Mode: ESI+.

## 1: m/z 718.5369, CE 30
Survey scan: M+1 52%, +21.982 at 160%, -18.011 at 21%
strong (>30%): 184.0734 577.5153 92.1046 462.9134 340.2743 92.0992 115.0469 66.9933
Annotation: Tentative composition C39H77NO8P+. tR 186 s.

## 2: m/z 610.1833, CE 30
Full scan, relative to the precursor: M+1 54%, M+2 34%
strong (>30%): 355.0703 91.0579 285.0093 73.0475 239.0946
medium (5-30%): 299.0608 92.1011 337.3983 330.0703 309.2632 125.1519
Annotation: Reads as siloxane background ion. (p = 0.95). tR 188 s.

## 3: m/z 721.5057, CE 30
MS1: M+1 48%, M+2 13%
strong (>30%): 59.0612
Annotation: Tentative composition C44H70N2O4P+. This ion alone may not settle the call. (p = 0.62). tR 189 s.
Peak assignments: 59.0612 = C2H7N2+

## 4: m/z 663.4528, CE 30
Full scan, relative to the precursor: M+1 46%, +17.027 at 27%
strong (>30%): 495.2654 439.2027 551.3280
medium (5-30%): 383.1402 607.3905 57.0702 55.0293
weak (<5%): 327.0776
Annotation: Likely Tris(2,4-di-tert-butylphenyl)phosphate, CC(C)(C)c1ccc(OP(=O)(Oc2ccc(C(C)(C)C)cc2C(C)(C)C)Oc2ccc(C(C)(C)C)cc2C(C)(C)C)c(C(C)(C)C)c1 (C42H63O4P, [M+H]+). tR 189 s.

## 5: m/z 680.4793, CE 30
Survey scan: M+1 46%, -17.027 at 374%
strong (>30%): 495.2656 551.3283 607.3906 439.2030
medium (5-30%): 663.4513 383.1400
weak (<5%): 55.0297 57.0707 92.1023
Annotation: Composition C42H67NO4P+; not identified further. tR 189 s.

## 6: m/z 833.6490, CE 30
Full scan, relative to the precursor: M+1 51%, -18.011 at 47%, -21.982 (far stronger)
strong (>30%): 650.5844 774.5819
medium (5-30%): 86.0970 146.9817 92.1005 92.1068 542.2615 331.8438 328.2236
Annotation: Composition C47H91N2NaO6P+; not identified further. tR 190 s.

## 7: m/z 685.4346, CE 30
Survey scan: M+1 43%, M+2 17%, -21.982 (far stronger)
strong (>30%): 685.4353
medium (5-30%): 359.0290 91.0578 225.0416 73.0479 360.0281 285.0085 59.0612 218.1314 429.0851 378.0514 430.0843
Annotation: Reads as siloxane background ion. (p = 0.95). tR 190 s.

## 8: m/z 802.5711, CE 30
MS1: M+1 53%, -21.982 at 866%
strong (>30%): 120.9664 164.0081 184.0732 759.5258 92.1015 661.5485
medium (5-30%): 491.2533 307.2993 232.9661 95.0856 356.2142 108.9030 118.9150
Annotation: Tentative composition C45H82NNaO7P+. tR 192 s.

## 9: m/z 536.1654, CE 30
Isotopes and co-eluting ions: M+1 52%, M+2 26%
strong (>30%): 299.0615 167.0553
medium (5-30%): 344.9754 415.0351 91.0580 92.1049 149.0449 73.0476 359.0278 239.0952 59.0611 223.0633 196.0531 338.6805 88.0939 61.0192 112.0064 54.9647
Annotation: Reads as siloxane background ion. (p = 0.95). tR 192 s.

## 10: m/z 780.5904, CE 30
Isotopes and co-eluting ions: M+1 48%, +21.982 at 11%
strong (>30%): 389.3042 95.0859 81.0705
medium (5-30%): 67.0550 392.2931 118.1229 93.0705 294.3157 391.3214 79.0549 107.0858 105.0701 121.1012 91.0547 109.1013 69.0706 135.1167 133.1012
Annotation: Composition C45H83NO7P+; not identified further. Class: Glycerophospholipids. (p = 0.96). tR 193 s.
Peak assignments: 392.2931 = C20H43NO4P+; 391.3214 = C25H43O3+; 294.3157 = C20H40N+; 135.1167 = C10H15+; 133.1012 = C10H13+; 121.1012 = C9H13+; 118.1229 = C6H16NO+; 109.1013 = C8H13+; 107.0858 = C8H11+; 105.0701 = C8H9+; 95.0859 = C7H11+; 93.0705 = C7H9+; 91.0547 = C7H7+; 81.0705 = C6H9+; 79.0549 = C6H7+; 69.0706 = C5H9+; 67.0550 = C5H7+

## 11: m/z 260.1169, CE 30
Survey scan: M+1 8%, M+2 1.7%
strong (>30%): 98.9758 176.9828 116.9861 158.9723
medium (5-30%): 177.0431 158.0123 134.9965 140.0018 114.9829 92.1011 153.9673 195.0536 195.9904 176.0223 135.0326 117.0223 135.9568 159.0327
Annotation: Reads as calcium adduct ion (CaC10H22NO4+). (p = 0.93). tR 193 s.

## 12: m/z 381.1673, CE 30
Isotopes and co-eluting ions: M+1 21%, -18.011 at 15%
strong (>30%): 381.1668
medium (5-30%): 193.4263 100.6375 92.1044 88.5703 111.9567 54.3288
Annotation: Composition C21H26NaO5+; not identified further. This ion alone may not settle the call. Much of the strong signal is not assigned to this ion. tR 196 s.

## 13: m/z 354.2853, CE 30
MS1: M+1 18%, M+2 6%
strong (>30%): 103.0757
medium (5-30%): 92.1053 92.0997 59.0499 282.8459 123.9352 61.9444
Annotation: Ion C17H40NO6+, likely [M+NH4]+ of C17H36O6; structure open. Class: Organooxygen compounds. A better scan would help confirm this. (p = 0.88). tR 197 s.
Possible structures for C17H36O6 [M+NH4]+ (probability): CCCCOCCOCCOCOCCOCCOCCCC, p=0.38; something else, p=0.62
Peak assignments: 103.0757 = C5H11O2+; 59.0499 = C3H7O+

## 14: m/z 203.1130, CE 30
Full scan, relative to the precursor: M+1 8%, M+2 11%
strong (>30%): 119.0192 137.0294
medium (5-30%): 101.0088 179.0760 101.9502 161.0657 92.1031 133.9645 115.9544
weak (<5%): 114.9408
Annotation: Reads as magnesium adduct ion (MgC8H19O4+). (p = 0.80). tR 198 s.

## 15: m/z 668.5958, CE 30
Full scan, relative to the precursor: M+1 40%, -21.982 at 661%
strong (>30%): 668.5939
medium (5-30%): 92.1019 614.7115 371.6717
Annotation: Tentative composition C42H79NNaO3+. This ion alone may not settle the call. tR 199 s.

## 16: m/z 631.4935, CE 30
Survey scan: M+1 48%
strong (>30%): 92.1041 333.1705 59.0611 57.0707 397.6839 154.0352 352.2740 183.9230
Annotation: Ion C39H67O6+, likely [M+H]+ of C39H66O6; structure open. Much of the strong signal is not assigned to this ion. tR 199 s.

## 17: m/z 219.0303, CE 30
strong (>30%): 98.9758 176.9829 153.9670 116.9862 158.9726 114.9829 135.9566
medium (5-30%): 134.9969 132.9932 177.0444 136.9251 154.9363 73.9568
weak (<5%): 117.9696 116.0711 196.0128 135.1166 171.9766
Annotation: Reads as inorganic or metal-containing ion. (p = 0.80) The spectrum may be mixed. tR 199 s.

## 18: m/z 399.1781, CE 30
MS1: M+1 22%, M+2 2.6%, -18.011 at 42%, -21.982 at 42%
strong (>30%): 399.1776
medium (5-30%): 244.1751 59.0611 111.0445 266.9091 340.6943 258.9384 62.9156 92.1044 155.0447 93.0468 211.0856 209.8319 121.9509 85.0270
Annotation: Composition C21H28NaO6+; not identified further. This ion alone may not settle the call. tR 201 s.

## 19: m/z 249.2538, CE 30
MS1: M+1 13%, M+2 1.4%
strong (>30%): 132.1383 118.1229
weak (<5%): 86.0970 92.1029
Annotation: Small ions: 132.1383 C7H18NO+, 118.1229 C6H16NO+. tR 201 s.

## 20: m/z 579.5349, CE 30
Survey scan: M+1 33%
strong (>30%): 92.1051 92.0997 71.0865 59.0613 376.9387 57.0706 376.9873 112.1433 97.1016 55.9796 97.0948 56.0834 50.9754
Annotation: Tentative composition C37H71O4+. A better scan would help confirm this. Much of the strong signal is not assigned to this ion. tR 201 s.

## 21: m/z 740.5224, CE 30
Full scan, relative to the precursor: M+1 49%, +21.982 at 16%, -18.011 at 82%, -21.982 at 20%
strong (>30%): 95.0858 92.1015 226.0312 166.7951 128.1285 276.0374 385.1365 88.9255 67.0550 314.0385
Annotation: Tentative composition C41H75NO8P+. Much of the strong signal is not assigned to this ion. tR 202 s.

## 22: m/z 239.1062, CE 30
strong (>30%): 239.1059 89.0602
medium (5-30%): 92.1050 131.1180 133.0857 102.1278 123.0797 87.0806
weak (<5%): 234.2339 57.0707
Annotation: Tentatively 4-(2-Hydroxyethyl)-1-piperazineethanesulfonic acid, O=S(=O)(O)CCN1CCN(CCO)CC1 (C8H18N2O4S, [M+H]+). A better scan would help confirm this. (p = 0.51) The spectrum may be mixed. tR 204 s.
Possible structures for C8H18N2O4S [M+H]+ (probability): 4-(2-Hydroxyethyl)-1-piperazineethanesulfonic acid, O=S(=O)(O)CCN1CCN(CCO)CC1, p=0.51; something else, p=0.49
Peak assignments: 239.1059 = C8H19N2O4S+ precursor; 133.0857 = C6H13O3+; 131.1180 = C6H15N2O+; 102.1278 = C6H16N+; 89.0602 = C4H9O2+; 87.0806 = C5H11O+; 57.0707 = C4H9+

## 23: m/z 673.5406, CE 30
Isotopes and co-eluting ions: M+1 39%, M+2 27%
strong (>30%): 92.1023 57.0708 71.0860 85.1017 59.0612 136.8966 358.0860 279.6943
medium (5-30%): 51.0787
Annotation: Tentative composition C42H73O6+. tR 204 s.

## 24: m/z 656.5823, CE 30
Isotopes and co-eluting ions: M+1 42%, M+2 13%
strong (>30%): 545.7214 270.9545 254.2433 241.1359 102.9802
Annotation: Tentative composition C39H78NO6+. A better scan would help confirm this. Much of the strong signal is not assigned to this ion. tR 204 s.

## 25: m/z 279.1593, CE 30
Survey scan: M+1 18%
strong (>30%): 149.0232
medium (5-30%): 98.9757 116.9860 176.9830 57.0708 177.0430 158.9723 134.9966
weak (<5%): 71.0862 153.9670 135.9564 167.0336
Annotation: Tentatively MEHP, CCCCC(CC)COC(=O)c1ccccc1C(=O)O (C16H22O4, [M+H]+). Class: Benzene and substituted derivatives. (p = 0.55). tR 205 s.
Possible structures for C16H22O4 [M+H]+ (probability): MEHP, CCCCC(CC)COC(=O)c1ccccc1C(=O)O, p=0.55; Dibutyl phthalate, CCCCOC(=O)c1ccccc1C(=O)OCCCC, p=0.08; Octyl hydrogen phthalate, CCCCCCCCOC(=O)c1ccccc1C(=O)O, p=0.06; Diisobutyl phthalate, CC(C)COC(=O)c1ccccc1C(=O)OCC(C)C, p=0.04; something else, p=0.27
Peak assignments: 149.0232 = C8H5O3+; 71.0862 = C5H11+; 57.0708 = C4H9+

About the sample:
Organism: Homo sapiens
Acquired on: Thermo Q Exactive Orbitrap
Extract: MeOH:MeCN:H2O (5:3:2)
Method: lipidomics, positive mode
Material: cultured CD34+-derived reticulocytes
Title: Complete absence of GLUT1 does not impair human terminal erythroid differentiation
